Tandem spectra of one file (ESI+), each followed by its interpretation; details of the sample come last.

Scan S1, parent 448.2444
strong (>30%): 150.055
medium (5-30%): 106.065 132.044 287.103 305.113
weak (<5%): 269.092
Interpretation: Fragment formulas: 287.103 C15H15N2O4+, 150.055 C8H8NO2+, 132.044 C8H6NO+, 106.065 C7H8N+. Tentative composition C23H34N3O6+. tR 7.8 min.
Structure candidates for C23H30N2O6 [M+NH4]+, most likely first: O=C(Nc1ccc(Cc2ccc(NC(=O)OCCCCO)cc2)cc1)OCCCCO 14%; something else 86%

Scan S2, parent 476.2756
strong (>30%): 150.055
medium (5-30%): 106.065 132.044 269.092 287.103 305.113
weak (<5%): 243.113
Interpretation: Formula candidates: C25H38N3O6+ (score 0.65, explains 92%). Top candidate: [M+H]+ of C25H37N3O6. If C25H38N3O6+: fragment formulas: 305.113 C15H17N2O5+, 287.103 C15H15N2O4+, 150.055 C8H8NO2+, 106.065 C7H8N+. tR 7.8 min.

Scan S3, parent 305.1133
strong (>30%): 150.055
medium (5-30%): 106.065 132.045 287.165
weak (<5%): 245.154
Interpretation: Formula candidates: C15H17N2O5+ (score 0.39, explains 74%). Small ions: 106.065 C7H8N+. tR 7.8 min.

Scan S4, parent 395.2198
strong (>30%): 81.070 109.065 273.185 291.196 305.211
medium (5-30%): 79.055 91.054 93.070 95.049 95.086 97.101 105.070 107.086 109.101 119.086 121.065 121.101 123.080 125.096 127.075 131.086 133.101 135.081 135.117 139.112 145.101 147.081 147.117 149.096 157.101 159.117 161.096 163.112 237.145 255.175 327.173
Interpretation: Formula candidates: C23H32NaO4+ (score 0.09, explains 100%). Small ions: 123.080 C8H11O+, 109.065 C7H9O+, 81.070 C6H9+. tR 7.9 min.

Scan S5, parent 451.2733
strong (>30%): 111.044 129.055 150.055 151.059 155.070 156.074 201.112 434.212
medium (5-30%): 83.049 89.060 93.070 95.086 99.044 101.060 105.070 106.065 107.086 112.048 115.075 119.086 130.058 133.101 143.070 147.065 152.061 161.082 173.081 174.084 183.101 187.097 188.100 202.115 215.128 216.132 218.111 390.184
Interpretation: Composition C21H40NO9+; not identified further. The selected precursor is its M+1 isotope peak. tR 7.9 min.

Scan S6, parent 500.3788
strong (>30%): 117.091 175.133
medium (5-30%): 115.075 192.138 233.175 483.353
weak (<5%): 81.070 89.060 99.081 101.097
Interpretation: Fragment formulas: 233.175 C12H25O4+, 175.133 C9H19O3+, 117.091 C6H13O2+, 115.075 C6H11O2+. [M+NH4]+ of C24H50O9, probably PPG (8), CC(O)COC(C)COC(C)COC(C)COC(C)COC(C)COC(C)COC(C)CO. Likely class: Organooxygen compounds. tR 8.0 min.
Structure candidates for C24H50O9 [M+NH4]+, most likely first: PPG (8), CC(O)COC(C)COC(C)COC(C)COC(C)COC(C)COC(C)COC(C)CO 75%; OCCCOCCCOCCCOCCCOCCCOCCCOCCCOCCCO 5%; CC(O)COC(C)COC(C)COC(C)COCC(C)OCC(C)OCC(C)OCC(C)O 4%; something else 16%

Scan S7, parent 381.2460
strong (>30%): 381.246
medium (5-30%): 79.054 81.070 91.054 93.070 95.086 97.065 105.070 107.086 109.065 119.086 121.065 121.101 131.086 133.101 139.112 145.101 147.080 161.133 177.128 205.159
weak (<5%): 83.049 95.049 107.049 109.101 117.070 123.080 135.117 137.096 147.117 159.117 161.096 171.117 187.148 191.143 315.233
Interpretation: Formula candidates: C22H37O3S+ (score 0.55, explains 100%). If C22H37O3S+: peaks explained: 177.128 C12H17O+, 93.070 C7H9+, 81.070 C6H9+. tR 8.0 min.

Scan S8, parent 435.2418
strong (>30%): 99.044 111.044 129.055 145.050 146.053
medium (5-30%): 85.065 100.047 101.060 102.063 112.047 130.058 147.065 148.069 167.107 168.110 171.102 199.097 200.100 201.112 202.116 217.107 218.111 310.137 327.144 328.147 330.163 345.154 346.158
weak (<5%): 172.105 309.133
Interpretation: Ion C20H36NO9+, likely [M+NH4]+ of C20H32O9; structure open. The selected precursor is its M+1 isotope peak. tR 8.0 min.

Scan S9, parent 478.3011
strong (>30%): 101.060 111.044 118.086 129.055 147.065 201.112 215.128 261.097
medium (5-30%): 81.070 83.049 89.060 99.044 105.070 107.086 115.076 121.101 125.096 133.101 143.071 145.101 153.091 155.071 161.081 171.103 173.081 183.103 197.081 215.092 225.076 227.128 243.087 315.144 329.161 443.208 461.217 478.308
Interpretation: Fragments: 261.097 C11H17O7+, 215.128 C11H19O4+, 201.112 C10H17O4+, 111.044 C6H7O2+, 101.060 C5H9O2+, 83.049 C5H7O+. Tentative composition C23H44NO9+. tR 8.0 min.

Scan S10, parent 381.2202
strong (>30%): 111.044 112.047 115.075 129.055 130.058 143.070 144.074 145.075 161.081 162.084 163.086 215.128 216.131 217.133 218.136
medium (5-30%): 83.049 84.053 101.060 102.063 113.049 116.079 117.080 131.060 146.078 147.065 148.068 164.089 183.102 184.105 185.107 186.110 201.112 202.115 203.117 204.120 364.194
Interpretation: Mass differences fit NH3 to 364.194. Small ions: 161.081 C7H13O4+, 143.070 C7H11O3+, 111.044 C6H7O2+. tR 8.1 min.

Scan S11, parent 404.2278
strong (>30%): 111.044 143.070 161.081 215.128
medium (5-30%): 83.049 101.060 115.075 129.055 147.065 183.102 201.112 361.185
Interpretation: Tentative composition C19H34NO8+. Another ion of the same compound would help confirm this. tR 8.1 min.

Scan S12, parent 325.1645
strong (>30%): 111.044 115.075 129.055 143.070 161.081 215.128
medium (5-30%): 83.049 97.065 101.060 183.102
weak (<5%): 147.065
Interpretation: Fragment formulas: 215.128 C11H19O4+, 161.081 C7H13O4+, 143.070 C7H11O3+, 111.044 C6H7O2+. Tentative composition C17H25O6+. tR 8.1 min.

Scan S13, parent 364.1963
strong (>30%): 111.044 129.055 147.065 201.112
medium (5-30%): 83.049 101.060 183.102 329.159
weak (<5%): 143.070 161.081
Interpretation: Tentatively 6-[4-(5-carboxypentanoyloxy)butoxy]-6-oxohexanoic acid, O=C(O)CCCCC(=O)OCCCCOC(=O)CCCCC(=O)O or a related isomer (C16H26O8, [M+NH4]+). Likely class: Carboxylic acids and derivatives. tR 8.1 min.
Structure candidates for C16H26O8 [M+NH4]+, most likely first: 6-[4-(5-carboxypentanoyloxy)butoxy]-6-oxohexanoic acid, O=C(O)CCCCC(=O)OCCCCOC(=O)CCCCC(=O)O 41%; 6-[3-(5-carboxypentanoyloxy)butoxy]-6-oxohexanoic acid, CC(CCOC(=O)CCCCC(=O)O)OC(=O)CCCCC(=O)O 15%; something else 44%

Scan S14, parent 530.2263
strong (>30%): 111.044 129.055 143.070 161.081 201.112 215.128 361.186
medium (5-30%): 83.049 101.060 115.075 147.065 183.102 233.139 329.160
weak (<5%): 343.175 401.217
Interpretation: Assigned ions: 215.128 C11H19O4+, 161.081 C7H13O4+, 143.070 C7H11O3+. Tentative composition C21H40NO12S+. tR 8.2 min.

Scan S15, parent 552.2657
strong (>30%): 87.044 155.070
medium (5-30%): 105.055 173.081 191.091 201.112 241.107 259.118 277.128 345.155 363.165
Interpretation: Main product ions: 259.118 C12H19O6+, 155.070 C8H11O3+, 87.044 C4H7O2+. [M+NH4]+ of C24H38O13, probably CC(O)CC(=O)OC(C)CC(=O)OC(C)CC(=O)OC(C)CC(=O)OC(C)CC(=O)OC(C)CC(=O)O. Likely class: Carboxylic acids and derivatives. tR 8.2 min.
Structure candidates for C24H38O13 [M+NH4]+, most likely first: CC(O)CC(=O)OC(C)CC(=O)OC(C)CC(=O)OC(C)CC(=O)OC(C)CC(=O)OC(C)CC(=O)O 76%; something else 24%

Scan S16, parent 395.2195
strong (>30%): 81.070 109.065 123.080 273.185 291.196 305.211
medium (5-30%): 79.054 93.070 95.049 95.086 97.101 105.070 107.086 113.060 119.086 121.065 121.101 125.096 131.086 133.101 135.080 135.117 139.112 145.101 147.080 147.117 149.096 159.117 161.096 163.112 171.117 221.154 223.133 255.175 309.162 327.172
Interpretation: Formula candidates: C23H32NaO4+ (score 0.13, explains 100%). Small ions: 123.080 C8H11O+, 109.065 C7H9O+, 81.070 C6H9+. tR 8.2 min.

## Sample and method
Source given for the study: environmental samples
Instrument: Q Exactive
Study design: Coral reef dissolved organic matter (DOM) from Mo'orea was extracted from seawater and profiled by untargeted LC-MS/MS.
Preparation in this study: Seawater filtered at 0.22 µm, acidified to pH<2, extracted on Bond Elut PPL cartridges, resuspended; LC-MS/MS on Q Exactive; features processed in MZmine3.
Setting: coral reef, Mo'orea
Material: seawater DOM (PPL extract)
Method: Q Exactive LC-MS/MS, PPL extract
Data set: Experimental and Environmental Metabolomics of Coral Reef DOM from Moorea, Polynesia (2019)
